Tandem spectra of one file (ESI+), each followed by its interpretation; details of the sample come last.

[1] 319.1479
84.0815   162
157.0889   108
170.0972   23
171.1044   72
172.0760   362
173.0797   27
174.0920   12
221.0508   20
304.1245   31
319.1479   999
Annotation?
[M+H]+ of C17H22N2O2S, probably N,N-dimethyl-5-piperidin-1-ylsulfonylnaphthalen-1-amine, CN(C)c1cccc2c(S(=O)(=O)N3CCCCC3)cccc12. Class: Naphthalenes. Confidence 0.74. It comes off at 37.8 min.
Peaks: 84.0815: C5H10N+ tetrahydropyridinium (piperidine type); 157.0889: C11H11N+•; 172.0760: C11H10NO+; 319.1479: C17H23N2O2S+ (precursor)
Ranked candidates for C17H22N2O2S [M+H]+: N,N-dimethyl-5-piperidin-1-ylsulfonylnaphthalen-1-amine, CN(C)c1cccc2c(S(=O)(=O)N3CCCCC3)cccc12: 0.74; something else: 0.26

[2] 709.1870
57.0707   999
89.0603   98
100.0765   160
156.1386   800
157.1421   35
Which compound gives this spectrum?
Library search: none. No confident formula. By mass alone: 100.0765 C5H10NO+, 89.0603 C4H9O2+, 57.0707 C4H9+. It comes off at 37.8 min.

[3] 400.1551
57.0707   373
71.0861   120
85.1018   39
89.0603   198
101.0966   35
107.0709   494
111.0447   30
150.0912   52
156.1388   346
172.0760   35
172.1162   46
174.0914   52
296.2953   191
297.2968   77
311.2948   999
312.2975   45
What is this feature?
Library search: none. No confident formula. By mass alone: 107.0709 C4H11O3+, 89.0603 C4H9O2+, 71.0861 C5H11+, 57.0707 C4H9+. Often a marker: 89.0603 (polyethylene glycol unit); isomers are possible. It comes off at 37.9 min.

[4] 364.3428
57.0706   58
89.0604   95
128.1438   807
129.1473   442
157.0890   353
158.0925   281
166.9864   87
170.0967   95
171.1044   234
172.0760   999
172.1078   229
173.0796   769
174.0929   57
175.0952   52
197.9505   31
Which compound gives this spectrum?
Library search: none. No confident formula. By mass alone: 128.1438 C8H18N+, 89.0604 C4H9O2+, 57.0706 C4H9+. It comes off at 37.8 min.

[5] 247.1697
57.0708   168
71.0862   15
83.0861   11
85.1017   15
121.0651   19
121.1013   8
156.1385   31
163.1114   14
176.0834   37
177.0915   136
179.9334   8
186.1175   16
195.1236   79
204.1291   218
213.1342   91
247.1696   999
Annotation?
Best ion formula, uncertain: C16H23O2+. It comes off at 37.9 min.

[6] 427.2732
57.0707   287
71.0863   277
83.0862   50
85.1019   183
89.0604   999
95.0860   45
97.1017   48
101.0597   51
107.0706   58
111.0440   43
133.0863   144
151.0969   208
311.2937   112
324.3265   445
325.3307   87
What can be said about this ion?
[M+H]+ of C20H42O7S; a weak lead is 2-[2-(2-tetradecoxyethoxy)ethoxy]ethyl hydrogen sulfate, CCCCCCCCCCCCCCOCCOCCOCCOS(=O)(=O)O or something close to it. Class: Organic sulfuric acids and derivatives. Confidence 0.52. It comes off at 37.9 min.
Peaks: 57.0707: C4H9+; 71.0863: C5H11+; 83.0862: C6H11+; 85.1019: C6H13+; 89.0604: C4H9O2+; 95.0860: C7H11+; 97.1017: C7H13+; 101.0597: C5H9O2+; 107.0706: C4H11O3+; 111.0440: C6H7O2+; 133.0863: C6H13O3+; 151.0969: C6H15O4+
Ranked candidates for C20H42O7S [M+H]+: 2-[2-(2-tetradecoxyethoxy)ethoxy]ethyl hydrogen sulfate, CCCCCCCCCCCCCCOCCOCCOCCOS(=O)(=O)O: 0.43; something else: 0.57

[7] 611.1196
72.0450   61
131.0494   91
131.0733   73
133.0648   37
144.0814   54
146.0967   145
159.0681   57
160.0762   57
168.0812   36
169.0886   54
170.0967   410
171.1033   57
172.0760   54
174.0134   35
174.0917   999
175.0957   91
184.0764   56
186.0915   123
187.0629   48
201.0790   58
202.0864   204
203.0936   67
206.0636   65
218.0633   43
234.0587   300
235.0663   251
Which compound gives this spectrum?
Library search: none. No confident formula. By mass alone: 146.0967 C10H12N+, 144.0814 C10H10N+, 72.0450 C3H6NO+. It comes off at 37.9 min.

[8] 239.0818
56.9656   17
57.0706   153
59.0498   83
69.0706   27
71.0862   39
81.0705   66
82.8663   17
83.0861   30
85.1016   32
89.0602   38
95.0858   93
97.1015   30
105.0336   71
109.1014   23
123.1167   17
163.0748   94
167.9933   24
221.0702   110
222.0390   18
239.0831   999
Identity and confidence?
Composition C14H11N2O2+; not identified further. This scan alone may not settle the call. It comes off at 37.8 min.

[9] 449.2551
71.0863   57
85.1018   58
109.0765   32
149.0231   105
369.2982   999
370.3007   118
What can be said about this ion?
[M+Na]+ of C20H42O7S; a weak lead is 2-[2-(2-tetradecoxyethoxy)ethoxy]ethyl hydrogen sulfate, CCCCCCCCCCCCCCOCCOCCOCCOS(=O)(=O)O or something close to it. This ion alone may not settle the call. Confidence 0.58. It comes off at 37.9 min.
Peaks: 71.0863: C5H11+; 85.1018: C6H13+; 369.2982: C20H42NaO4+

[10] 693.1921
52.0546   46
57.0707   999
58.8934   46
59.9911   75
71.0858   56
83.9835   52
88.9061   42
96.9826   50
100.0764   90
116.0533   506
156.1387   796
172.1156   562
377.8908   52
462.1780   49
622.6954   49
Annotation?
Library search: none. No confident formula. By mass alone: 100.0764 C5H10NO+, 71.0858 C5H11+, 57.0707 C4H9+. It comes off at 37.9 min.

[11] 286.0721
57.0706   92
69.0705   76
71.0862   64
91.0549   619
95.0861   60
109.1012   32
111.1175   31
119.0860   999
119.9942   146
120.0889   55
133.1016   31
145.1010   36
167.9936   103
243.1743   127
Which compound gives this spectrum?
Best ion formula, uncertain: C16H16NS2+. Confidence 0.54. It comes off at 37.9 min.
Peaks: 57.0706: C4H9+; 69.0705: C5H9+; 91.0549: C7H7+; 95.0861: C7H11+; 119.0860: C9H11+; 119.9942: C3H6NS2+; 167.9936: C7H6NS2+
Ranked candidates for C16H15NS2 [M+H]+: 2-(1-phenylpropan-2-yl)-1,2-benzothiazole-3-thione, CC(Cc1ccccc1)n1sc2ccccc2c1=S: 0.19; something else: 0.81

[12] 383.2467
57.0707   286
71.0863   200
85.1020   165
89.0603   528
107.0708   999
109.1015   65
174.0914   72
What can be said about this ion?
[M+H]+ of C18H38O6S; a weak lead is 2-(2-tetradecoxyethoxy)ethyl hydrogen sulfate, CCCCCCCCCCCCCCOCCOCCOS(=O)(=O)O or something close to it. Class: Organic sulfuric acids and derivatives. Confidence 0.51. It comes off at 37.8 min.
Peaks: 57.0707: C4H9+; 71.0863: C5H11+; 85.1020: C6H13+; 89.0603: C4H9O2+; 107.0708: C4H11O3+; 109.1015: C8H13+
Ranked candidates for C18H38O6S [M+H]+: 2-(2-tetradecoxyethoxy)ethyl hydrogen sulfate, CCCCCCCCCCCCCCOCCOCCOS(=O)(=O)O: 0.38; something else: 0.62

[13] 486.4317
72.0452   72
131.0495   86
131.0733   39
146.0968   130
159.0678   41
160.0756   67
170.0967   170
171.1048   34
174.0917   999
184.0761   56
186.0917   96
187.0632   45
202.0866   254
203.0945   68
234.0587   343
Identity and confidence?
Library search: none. No confident formula. By mass alone: 146.0968 C10H12N+, 72.0452 C3H6NO+. It comes off at 37.8 min.

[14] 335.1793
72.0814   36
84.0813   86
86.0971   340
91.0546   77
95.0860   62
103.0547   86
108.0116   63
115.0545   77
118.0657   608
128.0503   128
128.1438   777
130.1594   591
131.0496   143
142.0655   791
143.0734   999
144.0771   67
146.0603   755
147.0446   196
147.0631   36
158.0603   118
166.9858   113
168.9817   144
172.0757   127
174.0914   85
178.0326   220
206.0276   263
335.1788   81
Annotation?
[M+H]+ of C18H26N2O2S; a weak lead is 6-amino-N,N-dibutylnaphthalene-1-sulfonamide, CCCCN(CCCC)S(=O)(=O)c1cccc2cc(N)ccc12 or something close to it. Class: Naphthalenes. Confidence 0.50. It comes off at 37.8 min.
Peaks: 84.0813: C5H10N+; 86.0971: C5H12N+; 91.0546: C7H7+; 95.0860: C7H11+; 103.0547: C8H7+; 108.0116: C2H6NO2S+; 115.0545: C9H7+; 118.0657: C8H8N+; 128.0503: C9H6N+; 128.1438: C8H18N+; 130.1594: C8H20N+; 131.0496: C9H7O+; 142.0655: C10H8N+; 143.0734: C10H9N+•; 146.0603: C9H8NO+; 147.0446: C9H7O2+; 158.0603: C10H8NO+; 172.0757: C11H10NO+; 178.0326: C9H8NOS+; 206.0276: C10H8NO2S+; 335.1788: C18H27N2O2S+ (precursor)

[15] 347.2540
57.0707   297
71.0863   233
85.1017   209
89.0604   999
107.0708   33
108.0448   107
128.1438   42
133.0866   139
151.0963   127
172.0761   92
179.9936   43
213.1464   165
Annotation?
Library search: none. Tentative formulas, best first: C17H35N2O5+ 0.20. By mass alone: 133.0866 C6H13O3+, 108.0448 C6H6NO+, 89.0604 C4H9O2+, 85.1017 C6H13+, 71.0863 C5H11+, 57.0707 C4H9+. Often a marker: 89.0604 (polyethylene glycol unit); isomers are possible. It comes off at 37.9 min.

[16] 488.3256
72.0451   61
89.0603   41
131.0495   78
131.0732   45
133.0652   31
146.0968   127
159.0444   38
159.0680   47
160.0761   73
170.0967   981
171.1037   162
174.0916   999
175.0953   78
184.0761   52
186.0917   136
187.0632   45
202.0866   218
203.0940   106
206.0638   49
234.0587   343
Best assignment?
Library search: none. No confident formula. By mass alone: 146.0968 C10H12N+, 72.0451 C3H6NO+. It comes off at 37.9 min.

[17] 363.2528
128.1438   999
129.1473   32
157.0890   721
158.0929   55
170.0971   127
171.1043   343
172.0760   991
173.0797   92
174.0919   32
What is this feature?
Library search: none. No confident formula. By mass alone: 128.1438 C8H18N+. It comes off at 37.8 min.

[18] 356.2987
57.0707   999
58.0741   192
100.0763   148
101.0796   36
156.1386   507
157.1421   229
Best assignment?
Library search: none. Tentative formulas, best first: C21H42NOS+ 0.80. Top candidate: [M+H]+ of C21H41NOS. If C21H42NOS+: assigned ions: 156.1386 C9H18NO+, 100.0763 C5H10NO+, 57.0707 C4H9+. It comes off at 37.9 min.

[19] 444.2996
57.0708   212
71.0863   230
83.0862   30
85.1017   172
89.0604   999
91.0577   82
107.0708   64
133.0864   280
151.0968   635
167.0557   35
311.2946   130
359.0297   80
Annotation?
C20H46NO7S+; most likely C20H42O7S as [M+NH4]+. No structure assigned. Confidence 0.74. It comes off at 37.8 min.
Peaks: 57.0708: C4H9+; 71.0863: C5H11+; 85.1017: C6H13+; 89.0604: C4H9O2+; 91.0577: C4H11S+; 107.0708: C4H11O3+; 133.0864: C6H13O3+; 151.0968: C6H15O4+
Ranked candidates for C20H42O7S [M+NH4]+: 2-[2-(2-tetradecoxyethoxy)ethoxy]ethyl hydrogen sulfate, CCCCCCCCCCCCCCOCCOCCOCCOS(=O)(=O)O: 0.38; something else: 0.62

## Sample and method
Source given for the study: environmental samples
Material: fracking fluid
Method: amino acid targeted analysis
Project: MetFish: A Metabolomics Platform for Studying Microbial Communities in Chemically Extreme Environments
